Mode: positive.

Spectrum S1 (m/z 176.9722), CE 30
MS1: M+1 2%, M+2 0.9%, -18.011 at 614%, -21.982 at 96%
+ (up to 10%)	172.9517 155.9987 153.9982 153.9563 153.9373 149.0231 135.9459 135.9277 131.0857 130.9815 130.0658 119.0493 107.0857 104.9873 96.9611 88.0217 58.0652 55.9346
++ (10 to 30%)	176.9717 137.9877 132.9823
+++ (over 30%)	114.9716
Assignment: Likely inorganic or metal-containing ion. Retention time: 1.4 min.

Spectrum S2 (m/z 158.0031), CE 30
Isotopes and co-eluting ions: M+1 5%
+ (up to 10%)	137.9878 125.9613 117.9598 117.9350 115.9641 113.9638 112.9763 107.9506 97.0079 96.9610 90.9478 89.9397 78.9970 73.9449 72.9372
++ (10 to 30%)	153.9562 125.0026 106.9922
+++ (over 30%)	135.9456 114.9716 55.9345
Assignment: Likely inorganic or metal-containing ion. Retention time: 1.4 min.

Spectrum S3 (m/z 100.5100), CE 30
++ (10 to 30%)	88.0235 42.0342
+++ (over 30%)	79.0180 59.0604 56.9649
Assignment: No annotation. Retention time: 1.4 min.

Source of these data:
Organism or sample type: Thermus thermophilus
MS platform: Thermo Orbitrap Exploris 120
Study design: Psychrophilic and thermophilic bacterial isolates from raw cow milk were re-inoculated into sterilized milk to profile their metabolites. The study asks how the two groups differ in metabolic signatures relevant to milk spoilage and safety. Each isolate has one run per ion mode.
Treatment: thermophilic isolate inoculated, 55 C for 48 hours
Strain: isolate AR1
Method: positive ion mode
Group: thermophile
Material: sterilized milk culture
Data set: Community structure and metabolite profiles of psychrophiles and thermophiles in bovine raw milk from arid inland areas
